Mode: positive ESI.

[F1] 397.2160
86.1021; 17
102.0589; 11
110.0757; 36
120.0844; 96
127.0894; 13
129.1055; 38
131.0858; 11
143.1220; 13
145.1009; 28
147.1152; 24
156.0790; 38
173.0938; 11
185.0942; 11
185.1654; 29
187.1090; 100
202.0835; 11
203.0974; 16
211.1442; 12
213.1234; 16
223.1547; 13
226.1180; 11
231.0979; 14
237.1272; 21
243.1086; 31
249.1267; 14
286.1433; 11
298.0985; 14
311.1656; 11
Small ions: 145.1009 C11H13+, 131.0858 C10H11+. No confident formula. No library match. RT 2.6 min.

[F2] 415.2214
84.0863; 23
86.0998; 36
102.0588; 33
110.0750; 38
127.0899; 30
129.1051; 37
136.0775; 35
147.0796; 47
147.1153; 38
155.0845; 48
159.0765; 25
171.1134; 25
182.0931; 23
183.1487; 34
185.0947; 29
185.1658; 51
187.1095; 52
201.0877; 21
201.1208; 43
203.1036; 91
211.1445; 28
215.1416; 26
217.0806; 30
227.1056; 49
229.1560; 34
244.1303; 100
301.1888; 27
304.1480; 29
Small ions: 171.1134 C8H15N2O2+, 159.0765 C6H11N2O3+. Formula candidates: C19H32N6NaOS+, score 0.19. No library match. RT 2.6 min.

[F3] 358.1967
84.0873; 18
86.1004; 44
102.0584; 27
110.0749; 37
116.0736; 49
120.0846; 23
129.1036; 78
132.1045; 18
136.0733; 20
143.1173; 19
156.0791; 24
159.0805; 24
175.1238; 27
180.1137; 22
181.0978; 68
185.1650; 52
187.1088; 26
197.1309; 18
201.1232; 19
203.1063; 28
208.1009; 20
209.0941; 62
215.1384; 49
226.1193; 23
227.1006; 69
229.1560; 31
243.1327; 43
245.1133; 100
Neutral losses: C5H7NO3 to 229.1560. No confident formula. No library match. RT 2.5 min.

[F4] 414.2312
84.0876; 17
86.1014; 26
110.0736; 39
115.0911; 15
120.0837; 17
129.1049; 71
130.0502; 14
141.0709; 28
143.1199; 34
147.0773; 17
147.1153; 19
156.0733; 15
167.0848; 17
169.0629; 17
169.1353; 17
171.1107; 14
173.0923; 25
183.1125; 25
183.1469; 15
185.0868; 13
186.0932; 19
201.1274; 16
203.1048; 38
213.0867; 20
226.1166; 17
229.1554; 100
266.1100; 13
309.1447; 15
Ion formula probably C18H32N5O6+. This scan alone may not settle the call. RT 2.7 min.

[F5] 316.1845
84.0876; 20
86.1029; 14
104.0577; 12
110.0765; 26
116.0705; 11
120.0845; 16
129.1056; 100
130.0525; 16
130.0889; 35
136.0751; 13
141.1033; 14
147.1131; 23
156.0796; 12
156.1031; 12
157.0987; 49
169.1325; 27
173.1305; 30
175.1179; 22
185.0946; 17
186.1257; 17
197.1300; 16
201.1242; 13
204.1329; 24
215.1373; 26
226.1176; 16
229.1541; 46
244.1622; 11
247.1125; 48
Ion formula probably C14H26N3O5+. This scan alone may not settle the call. Much of the strong signal is not assigned to this ion. RT 2.6 min.

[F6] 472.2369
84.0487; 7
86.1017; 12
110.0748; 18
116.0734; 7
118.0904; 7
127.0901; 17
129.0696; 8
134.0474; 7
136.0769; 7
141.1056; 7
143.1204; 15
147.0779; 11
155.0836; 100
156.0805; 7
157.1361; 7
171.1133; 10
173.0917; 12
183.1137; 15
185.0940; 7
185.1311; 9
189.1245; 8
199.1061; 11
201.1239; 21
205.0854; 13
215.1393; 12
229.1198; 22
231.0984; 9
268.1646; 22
Small ions: 173.0917 C7H13N2O3+, 171.1133 C8H15N2O2+, 156.0805 C11H10N+, 129.0696 C10H9+. No confident formula. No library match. RT 2.6 min.

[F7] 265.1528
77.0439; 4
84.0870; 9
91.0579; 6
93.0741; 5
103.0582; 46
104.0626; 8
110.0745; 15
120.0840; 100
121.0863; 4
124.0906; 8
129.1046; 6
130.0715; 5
The ion is C14H21N2O3+. This scan alone may not settle the call. Much of the strong signal is not assigned to this ion. RT 2.7 min.

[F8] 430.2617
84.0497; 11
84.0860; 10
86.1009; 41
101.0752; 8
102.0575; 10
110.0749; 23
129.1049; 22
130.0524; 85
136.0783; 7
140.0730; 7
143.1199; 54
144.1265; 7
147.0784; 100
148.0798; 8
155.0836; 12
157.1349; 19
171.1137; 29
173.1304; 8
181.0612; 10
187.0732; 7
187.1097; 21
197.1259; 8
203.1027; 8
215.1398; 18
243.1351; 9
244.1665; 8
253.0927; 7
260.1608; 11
Ion C19H36N5O6+, likely [M+H]+ of C19H35N5O6; structure open. RT 2.6 min.

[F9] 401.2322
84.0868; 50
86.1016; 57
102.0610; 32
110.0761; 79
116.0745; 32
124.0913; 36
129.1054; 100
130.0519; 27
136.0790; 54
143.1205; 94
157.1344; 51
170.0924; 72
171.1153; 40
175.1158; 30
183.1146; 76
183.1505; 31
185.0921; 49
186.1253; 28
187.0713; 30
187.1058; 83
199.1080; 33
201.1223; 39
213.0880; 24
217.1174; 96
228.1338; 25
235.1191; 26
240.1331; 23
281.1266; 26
Small ions: 170.0924 C7H12N3O2+. No confident formula. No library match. RT 2.7 min.

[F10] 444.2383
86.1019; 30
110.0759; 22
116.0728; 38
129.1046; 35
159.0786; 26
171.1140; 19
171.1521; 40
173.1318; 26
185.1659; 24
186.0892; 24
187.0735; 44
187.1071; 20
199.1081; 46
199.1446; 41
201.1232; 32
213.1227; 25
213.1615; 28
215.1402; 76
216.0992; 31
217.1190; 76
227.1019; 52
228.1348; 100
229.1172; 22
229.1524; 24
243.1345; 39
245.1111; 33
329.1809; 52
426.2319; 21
Neutral losses: H2O to 426.2319. No confident formula. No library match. RT 2.7 min.

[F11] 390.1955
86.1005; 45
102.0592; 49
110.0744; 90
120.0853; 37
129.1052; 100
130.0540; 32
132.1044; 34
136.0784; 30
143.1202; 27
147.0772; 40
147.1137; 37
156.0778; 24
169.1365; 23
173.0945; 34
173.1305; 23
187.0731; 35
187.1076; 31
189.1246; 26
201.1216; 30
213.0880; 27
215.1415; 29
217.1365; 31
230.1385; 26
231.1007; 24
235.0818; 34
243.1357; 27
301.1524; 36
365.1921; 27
Small ions: 147.0772 C5H11N2O3+. No confident formula. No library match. RT 2.6 min.

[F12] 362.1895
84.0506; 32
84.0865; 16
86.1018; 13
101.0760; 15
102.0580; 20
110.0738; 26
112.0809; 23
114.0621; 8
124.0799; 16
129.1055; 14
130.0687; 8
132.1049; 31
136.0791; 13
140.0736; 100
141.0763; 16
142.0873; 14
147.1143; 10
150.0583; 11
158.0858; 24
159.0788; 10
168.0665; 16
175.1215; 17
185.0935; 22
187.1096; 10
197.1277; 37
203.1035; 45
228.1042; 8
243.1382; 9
The ion is C15H28N3O7+. This scan alone may not settle the call. Much of the strong signal is not assigned to this ion. RT 2.5 min.

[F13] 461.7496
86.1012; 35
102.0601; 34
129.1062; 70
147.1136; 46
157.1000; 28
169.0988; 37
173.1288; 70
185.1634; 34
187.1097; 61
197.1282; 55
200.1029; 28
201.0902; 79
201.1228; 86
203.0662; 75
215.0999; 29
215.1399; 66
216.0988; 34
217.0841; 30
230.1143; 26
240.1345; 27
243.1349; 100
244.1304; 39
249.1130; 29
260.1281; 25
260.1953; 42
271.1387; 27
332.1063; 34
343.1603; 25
Small ions: 173.1288 C8H17N2O2+. No confident formula. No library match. RT 2.6 min.

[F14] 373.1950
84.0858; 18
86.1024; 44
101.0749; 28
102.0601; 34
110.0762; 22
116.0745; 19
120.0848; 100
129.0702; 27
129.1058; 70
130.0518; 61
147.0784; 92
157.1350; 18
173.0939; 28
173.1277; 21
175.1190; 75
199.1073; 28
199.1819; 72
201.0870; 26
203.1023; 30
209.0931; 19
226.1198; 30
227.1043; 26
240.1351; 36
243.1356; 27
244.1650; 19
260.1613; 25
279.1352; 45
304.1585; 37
Small ions: 129.0702 C10H9+. No confident formula. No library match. RT 2.6 min.

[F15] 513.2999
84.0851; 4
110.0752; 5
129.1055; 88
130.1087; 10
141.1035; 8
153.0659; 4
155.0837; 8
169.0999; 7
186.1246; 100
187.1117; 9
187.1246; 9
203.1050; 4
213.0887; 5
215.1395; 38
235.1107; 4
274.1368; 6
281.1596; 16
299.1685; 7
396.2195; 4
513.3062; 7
Ion C23H41N6O7+, likely [M+H]+ of C23H40N6O7; structure open. RT 2.5 min.
Structure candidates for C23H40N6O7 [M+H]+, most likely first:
CC(=O)NC(C)C(=O)NCC(=O)NC(CCCCN)C(=O)N1CCCC1C(=O)NC(C(=O)O)C(C)C (in silico) (0.13)
not listed (0.87)

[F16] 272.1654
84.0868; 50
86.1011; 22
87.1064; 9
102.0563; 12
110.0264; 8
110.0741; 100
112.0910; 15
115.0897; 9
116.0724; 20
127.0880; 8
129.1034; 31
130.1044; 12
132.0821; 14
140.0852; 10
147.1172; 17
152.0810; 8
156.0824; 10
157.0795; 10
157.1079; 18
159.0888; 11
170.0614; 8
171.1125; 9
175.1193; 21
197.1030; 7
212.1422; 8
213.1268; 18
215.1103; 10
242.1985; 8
Small ions: 147.1172 C11H15+. No confident formula. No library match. RT 2.5 min.

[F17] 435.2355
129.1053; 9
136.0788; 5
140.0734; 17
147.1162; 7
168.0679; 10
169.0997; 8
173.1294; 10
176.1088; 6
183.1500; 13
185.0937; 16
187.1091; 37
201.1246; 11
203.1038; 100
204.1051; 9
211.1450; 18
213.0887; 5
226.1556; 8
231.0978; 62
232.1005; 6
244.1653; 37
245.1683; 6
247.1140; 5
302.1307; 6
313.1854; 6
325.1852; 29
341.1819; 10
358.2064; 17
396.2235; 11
Probably not a sample metabolite as such: magnesium adduct ion, MgC15H38N3O8Na+. RT 2.7 min.

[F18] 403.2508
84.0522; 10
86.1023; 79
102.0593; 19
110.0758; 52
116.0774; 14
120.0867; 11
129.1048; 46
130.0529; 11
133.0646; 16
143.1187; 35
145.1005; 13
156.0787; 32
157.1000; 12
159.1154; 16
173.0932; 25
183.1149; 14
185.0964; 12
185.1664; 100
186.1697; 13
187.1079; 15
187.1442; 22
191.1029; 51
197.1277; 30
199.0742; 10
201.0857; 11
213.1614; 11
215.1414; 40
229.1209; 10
Ion formula probably C18H35N4O6+. This scan alone may not settle the call. RT 2.6 min.

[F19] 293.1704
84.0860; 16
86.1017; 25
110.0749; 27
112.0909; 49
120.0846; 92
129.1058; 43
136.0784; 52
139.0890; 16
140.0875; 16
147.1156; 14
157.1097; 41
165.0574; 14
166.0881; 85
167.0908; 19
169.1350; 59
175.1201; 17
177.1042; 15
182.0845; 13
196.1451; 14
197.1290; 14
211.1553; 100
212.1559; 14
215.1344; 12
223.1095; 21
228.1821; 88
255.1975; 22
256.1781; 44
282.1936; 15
Neutral losses: C6H10O4 to 147.1156. No confident formula. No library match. RT 2.6 min.

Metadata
Source: Mus musculus
Instrument: maXis 4G
Sample metadata: extract: methanol-water (7:3); material: duodenum; treatment: PLT bile acid gavage
Dataset: Bile acids gavage experiment
Keywords: bile acids, mice
